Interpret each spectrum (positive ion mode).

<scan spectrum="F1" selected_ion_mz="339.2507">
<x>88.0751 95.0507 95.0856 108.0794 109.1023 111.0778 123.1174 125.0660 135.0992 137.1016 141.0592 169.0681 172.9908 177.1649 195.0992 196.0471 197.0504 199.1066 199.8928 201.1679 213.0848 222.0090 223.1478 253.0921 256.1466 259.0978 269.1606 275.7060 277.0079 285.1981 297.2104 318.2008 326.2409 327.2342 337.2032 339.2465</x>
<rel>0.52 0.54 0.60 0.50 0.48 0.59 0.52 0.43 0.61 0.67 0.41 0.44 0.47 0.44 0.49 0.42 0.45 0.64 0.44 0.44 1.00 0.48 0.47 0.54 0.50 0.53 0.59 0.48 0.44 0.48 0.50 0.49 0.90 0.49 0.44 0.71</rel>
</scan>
Composition C18H36NaO4+; not identified further. This ion alone may not settle the call. Much of the strong signal is not assigned to this ion. Elutes at 459 s.

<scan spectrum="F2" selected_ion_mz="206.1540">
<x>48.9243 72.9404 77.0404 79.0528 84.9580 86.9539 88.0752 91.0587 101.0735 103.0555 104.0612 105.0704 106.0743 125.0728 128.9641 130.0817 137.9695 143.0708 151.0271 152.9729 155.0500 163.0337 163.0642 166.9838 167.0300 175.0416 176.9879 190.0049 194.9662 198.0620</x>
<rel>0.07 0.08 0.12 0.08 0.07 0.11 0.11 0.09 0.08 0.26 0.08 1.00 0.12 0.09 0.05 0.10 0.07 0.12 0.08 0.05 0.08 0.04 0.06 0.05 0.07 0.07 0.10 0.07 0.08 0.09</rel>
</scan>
C13H20NO+; most likely C13H19NO as [M+H]+. No structure assigned. Elutes at 448 s.
Peak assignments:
- 77.0404 C6H5+
- 79.0528 C6H7+
- 88.0752 C4H10NO+
- 103.0555 C8H7+
- 105.0704 C8H9+

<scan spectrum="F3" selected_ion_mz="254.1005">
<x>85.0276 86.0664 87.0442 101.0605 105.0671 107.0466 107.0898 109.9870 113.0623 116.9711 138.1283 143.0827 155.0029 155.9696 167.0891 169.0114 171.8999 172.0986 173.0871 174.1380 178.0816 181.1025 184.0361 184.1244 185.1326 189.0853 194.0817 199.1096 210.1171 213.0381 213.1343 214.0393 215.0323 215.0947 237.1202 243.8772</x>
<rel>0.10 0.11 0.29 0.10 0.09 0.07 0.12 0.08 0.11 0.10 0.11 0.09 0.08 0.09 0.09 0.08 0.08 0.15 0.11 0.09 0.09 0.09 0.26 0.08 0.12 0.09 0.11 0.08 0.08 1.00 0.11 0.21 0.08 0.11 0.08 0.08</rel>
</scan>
Losses from the precursor: C2H4O2 to 194.0817. By mass alone: 87.0442 C4H7O2+. Elutes at 446 s.

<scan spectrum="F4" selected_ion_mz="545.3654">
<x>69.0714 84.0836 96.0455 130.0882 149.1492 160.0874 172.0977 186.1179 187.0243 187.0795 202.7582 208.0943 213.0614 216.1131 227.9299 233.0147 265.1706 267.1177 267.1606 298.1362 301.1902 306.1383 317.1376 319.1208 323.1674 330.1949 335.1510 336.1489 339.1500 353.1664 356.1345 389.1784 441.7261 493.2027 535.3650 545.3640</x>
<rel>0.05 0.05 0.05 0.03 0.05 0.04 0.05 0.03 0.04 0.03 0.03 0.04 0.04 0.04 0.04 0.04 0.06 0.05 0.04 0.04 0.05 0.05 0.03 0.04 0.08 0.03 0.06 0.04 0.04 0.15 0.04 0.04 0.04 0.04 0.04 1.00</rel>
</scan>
By mass alone: 130.0882 C6H12NO2+, 69.0714 C5H9+. Elutes at 379 s.

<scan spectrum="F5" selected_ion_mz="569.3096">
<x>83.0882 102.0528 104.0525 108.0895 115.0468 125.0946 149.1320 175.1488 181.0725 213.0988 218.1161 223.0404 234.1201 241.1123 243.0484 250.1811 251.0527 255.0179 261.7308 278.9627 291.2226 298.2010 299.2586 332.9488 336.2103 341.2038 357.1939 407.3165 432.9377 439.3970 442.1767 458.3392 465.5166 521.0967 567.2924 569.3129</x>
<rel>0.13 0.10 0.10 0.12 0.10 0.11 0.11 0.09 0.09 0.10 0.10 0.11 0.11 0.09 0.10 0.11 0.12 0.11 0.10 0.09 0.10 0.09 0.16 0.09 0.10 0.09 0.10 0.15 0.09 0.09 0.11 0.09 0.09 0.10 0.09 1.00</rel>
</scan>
Ion formula probably C26H50O11P+. This scan alone may not settle the call. Elutes at 396 s.

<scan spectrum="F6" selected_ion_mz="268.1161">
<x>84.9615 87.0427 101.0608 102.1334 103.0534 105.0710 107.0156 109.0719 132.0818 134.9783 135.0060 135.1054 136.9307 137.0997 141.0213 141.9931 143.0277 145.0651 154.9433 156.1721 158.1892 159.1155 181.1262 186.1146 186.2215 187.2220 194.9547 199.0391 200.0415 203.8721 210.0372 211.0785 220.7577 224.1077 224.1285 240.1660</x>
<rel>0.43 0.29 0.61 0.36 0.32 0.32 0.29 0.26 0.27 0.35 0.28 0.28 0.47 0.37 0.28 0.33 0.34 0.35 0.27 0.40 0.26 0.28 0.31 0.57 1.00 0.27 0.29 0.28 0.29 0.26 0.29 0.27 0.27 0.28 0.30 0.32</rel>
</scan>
Losses from the precursor: CO2 to 224.1285. By mass alone: 87.0427 C4H7O2+. Elutes at 367 s.

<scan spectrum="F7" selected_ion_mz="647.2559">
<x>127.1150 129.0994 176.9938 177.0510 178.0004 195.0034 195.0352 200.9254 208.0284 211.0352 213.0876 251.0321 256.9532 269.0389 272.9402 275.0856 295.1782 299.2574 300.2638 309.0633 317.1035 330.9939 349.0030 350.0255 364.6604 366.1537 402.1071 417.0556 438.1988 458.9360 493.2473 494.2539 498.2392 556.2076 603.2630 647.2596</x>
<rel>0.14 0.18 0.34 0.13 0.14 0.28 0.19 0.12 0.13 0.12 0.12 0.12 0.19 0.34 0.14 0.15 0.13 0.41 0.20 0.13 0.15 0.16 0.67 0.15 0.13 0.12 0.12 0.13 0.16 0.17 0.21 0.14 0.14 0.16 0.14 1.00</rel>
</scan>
C24H50NaO14P2+; most likely C24H50O14P2 as [M+Na]+. No structure assigned. This scan alone may not settle the call. Elutes at 365 s.
Peak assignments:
- 299.2574 C18H35O3+
- 417.0556 C9H23O14P2+
- 603.2630 C23H50NaO12P2+ (loss of CO2)
- 647.2596 C24H50NaO14P2+ (precursor)

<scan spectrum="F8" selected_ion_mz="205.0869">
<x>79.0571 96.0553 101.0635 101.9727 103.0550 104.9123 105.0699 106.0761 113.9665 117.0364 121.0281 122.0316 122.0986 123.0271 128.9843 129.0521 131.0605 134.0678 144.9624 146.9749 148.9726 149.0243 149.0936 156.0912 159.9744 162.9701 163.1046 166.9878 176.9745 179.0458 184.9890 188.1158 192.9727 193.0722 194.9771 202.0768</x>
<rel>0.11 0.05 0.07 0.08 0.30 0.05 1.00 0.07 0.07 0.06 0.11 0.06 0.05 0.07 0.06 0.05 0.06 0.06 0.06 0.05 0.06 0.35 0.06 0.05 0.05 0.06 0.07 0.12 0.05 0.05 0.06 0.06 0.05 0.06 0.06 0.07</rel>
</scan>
Ion formula probably C12H13O3+. Elutes at 432 s.
Peak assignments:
- 103.0550 C8H7+
- 105.0699 C8H9+
- 121.0281 C7H5O2+ (loss of C5H8O)
- 149.0243 C8H5O3+ (loss of C4H8)

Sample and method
Source given for the study: environmental samples
Mass spectrometer: maXis
Preparation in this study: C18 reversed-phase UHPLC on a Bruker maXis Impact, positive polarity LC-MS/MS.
Setting: cave
Material: bacterial isolate
Data set: Cave Bacteria Metabolic Profiling
